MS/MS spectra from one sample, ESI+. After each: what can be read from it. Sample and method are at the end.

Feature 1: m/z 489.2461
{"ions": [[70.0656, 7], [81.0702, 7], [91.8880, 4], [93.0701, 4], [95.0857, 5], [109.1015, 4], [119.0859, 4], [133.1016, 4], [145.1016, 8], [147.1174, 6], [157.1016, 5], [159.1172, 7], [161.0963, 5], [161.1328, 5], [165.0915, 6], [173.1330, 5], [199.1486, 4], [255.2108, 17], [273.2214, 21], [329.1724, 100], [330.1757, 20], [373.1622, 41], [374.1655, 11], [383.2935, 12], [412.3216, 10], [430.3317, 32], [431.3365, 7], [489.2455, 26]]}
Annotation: C25H38NaO8+; most likely C25H38O8 as [M+Na]+. No structure assigned. tR 4.0 min.
Fragment ions: 489.2455 C25H38NaO8+ (precursor); 373.1622 C19H26NaO6+; 329.1724 C18H26NaO4+; 273.2214 C19H29O+; 255.2108 C19H27+; 173.1330 C13H17+; 165.0915 C10H13O2+; 161.1328 C12H17+; 161.0963 C11H13O+; 159.1172 C12H15+; 157.1016 C12H13+; 147.1174 C11H15+; 145.1016 C11H13+; 119.0859 C9H11+; 109.1015 C8H13+; 95.0857 C7H11+; 81.0702 C6H9+

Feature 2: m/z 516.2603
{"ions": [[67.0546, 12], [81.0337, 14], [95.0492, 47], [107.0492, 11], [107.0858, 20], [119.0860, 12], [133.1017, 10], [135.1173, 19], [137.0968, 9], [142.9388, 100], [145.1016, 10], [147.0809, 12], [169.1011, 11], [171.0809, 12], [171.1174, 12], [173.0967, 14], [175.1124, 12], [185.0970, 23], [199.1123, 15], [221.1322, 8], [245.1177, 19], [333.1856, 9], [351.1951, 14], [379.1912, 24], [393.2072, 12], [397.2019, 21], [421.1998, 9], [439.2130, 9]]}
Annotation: Best ion formula, uncertain: C28H38NO8+. This ion alone may not settle the call. tR 4.2 min.
Fragment ions: 439.2130 C26H31O6+; 397.2019 C24H29O5+; 393.2072 C25H29O4+; 379.1912 C24H27O4+; 351.1951 C23H27O3+; 333.1856 C23H25O2+; 245.1177 C15H17O3+; 221.1322 C17H17+; 199.1123 C14H15O+; 185.0970 C13H13O+; 175.1124 C12H15O+; 173.0967 C12H13O+; 171.1174 C13H15+; 171.0809 C12H11O+; 169.1011 C13H13+; 147.0809 C10H11O+; 145.1016 C11H13+; 137.0968 C9H13O+; 135.1173 C10H15+; 133.1017 C10H13+; 119.0860 C9H11+; 107.0858 C8H11+; 107.0492 C7H7O+; 95.0492 C6H7O+; 81.0337 C5H5O+; 67.0546 C5H7+

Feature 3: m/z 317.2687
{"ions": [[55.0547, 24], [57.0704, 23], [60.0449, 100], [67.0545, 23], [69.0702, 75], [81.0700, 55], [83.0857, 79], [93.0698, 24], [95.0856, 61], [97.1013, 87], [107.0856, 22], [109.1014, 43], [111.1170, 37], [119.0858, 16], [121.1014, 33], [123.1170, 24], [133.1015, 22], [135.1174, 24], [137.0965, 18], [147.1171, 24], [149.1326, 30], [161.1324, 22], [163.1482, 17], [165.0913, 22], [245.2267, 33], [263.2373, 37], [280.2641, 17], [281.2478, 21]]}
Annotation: Composition C18H37O4+; not identified further. tR 4.5 min.
Fragment ions: 281.2478 C18H33O2+; 263.2373 C18H31O+; 245.2267 C18H29+; 163.1482 C12H19+; 161.1324 C12H17+; 149.1326 C11H17+; 147.1171 C11H15+; 137.0965 C9H13O+; 135.1174 C10H15+; 133.1015 C10H13+; 123.1170 C9H15+; 121.1014 C9H13+; 119.0858 C9H11+; 111.1170 C8H15+; 109.1014 C8H13+; 107.0856 C8H11+; 97.1013 C7H13+; 95.0856 C7H11+; 93.0698 C7H9+; 83.0857 C6H11+; 81.0700 C6H9+; 69.0702 C5H9+; 67.0545 C5H7+; 57.0704 C4H9+; 55.0547 C4H7+

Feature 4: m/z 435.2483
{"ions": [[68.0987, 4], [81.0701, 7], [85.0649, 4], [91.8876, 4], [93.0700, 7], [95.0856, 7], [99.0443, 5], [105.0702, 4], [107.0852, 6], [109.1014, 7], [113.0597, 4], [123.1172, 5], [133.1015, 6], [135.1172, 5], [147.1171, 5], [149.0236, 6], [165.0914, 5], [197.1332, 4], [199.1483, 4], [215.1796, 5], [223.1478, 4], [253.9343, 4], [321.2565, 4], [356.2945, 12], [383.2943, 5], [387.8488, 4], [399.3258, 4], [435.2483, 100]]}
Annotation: By mass alone: 165.0914 C10H13O2+, 147.1171 C11H15+, 135.1172 C10H15+, 133.1015 C10H13+, 123.1172 C9H15+, 113.0597 C6H9O2+, 109.1014 C8H13+, 107.0852 C8H11+, 105.0702 C8H9+, 99.0443 C5H7O2+, 95.0856 C7H11+, 93.0700 C7H9+, 85.0649 C5H9O+, 81.0701 C6H9+. tR 4.6 min.

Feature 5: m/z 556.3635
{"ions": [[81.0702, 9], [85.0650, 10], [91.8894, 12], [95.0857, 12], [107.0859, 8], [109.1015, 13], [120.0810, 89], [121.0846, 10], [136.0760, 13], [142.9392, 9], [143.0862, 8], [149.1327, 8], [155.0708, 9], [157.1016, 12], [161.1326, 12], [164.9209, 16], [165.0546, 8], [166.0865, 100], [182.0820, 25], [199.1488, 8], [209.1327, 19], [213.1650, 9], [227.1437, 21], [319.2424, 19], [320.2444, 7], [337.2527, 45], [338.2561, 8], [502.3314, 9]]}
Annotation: C33H50NO6+; most likely C33H49NO6 as [M+H]+. No structure assigned. Likely class: Steroids and steroid derivatives. tR 4.6 min.
Candidates for C33H49NO6 [M+H]+, with the chance of each: Phe-CA, CC(CCC(=O)NC(Cc1ccccc1)C(=O)O)C1CCC2C3C(O)CC4CC(O)CCC4(C)C3CC(O)C12C (26%); Tyr-HDCA, CC(CCC(=O)NC(Cc1ccc(O)cc1)C(=O)O)C1CCC2C3CC(O)C4CC(O)CCC4(C)C3CCC12C (in silico) (12%); something else (62%)
Fragment ions: 502.3314 C33H44NO3+; 337.2527 C24H33O+; 319.2424 C24H31+; 227.1437 C16H19O+; 213.1650 C16H21+; 209.1327 C16H17+; 199.1488 C15H19+; 182.0820 C9H12NO3+; 166.0865 C9H12NO2+; 165.0546 C9H9O3+; 161.1326 C12H17+; 157.1016 C12H13+; 155.0708 C8H11O3+; 149.1327 C11H17+; 143.0862 C11H11+; 136.0760 C8H10NO+; 120.0810 C8H10N+; 109.1015 C8H13+; 107.0859 C8H11+; 95.0857 C7H11+; 85.0650 C5H9O+; 81.0702 C6H9+

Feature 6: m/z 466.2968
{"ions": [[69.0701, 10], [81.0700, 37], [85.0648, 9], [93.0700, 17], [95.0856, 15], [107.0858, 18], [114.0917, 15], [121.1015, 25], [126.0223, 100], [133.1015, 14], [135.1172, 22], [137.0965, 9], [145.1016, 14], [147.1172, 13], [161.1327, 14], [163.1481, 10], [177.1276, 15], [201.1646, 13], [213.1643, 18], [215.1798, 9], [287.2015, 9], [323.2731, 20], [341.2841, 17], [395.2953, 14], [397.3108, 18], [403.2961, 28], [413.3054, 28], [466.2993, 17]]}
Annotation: By mass alone: 163.1481 C12H19+, 161.1327 C12H17+, 147.1172 C11H15+, 145.1016 C11H13+, 137.0965 C9H13O+, 135.1172 C10H15+, 133.1015 C10H13+, 121.1015 C9H13+, 114.0917 C6H12NO+, 107.0858 C8H11+, 95.0856 C7H11+, 93.0700 C7H9+, 85.0648 C5H9O+, 81.0700 C6H9+, 69.0701 C5H9+. tR 4.6 min.

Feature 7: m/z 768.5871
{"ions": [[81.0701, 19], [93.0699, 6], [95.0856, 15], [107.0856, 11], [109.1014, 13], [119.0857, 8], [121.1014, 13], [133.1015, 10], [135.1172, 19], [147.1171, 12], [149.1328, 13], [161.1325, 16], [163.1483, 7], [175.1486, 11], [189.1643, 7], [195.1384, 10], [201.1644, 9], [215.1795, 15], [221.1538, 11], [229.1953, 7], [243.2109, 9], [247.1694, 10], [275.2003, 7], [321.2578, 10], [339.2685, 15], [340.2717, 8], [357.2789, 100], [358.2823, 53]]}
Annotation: By mass alone: 163.1483 C12H19+, 161.1325 C12H17+, 149.1328 C11H17+, 147.1171 C11H15+, 135.1172 C10H15+, 133.1015 C10H13+, 121.1014 C9H13+, 119.0857 C9H11+, 109.1014 C8H13+, 107.0856 C8H11+, 95.0856 C7H11+, 93.0699 C7H9+, 81.0701 C6H9+. tR 5.0 min.

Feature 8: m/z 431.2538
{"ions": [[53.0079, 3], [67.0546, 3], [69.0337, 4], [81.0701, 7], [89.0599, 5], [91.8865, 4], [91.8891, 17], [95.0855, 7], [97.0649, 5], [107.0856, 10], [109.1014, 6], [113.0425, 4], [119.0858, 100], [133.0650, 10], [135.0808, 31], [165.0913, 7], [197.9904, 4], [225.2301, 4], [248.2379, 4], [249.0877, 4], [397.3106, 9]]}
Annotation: Formula candidates: C24H35N2O5+ (score 0.43, explains 75%). By mass alone: 165.0913 C10H13O2+, 135.0808 C9H11O+, 119.0858 C9H11+, 109.1014 C8H13+, 107.0856 C8H11+, 95.0855 C7H11+, 89.0599 C4H9O2+, 81.0701 C6H9+. tR 5.1 min.
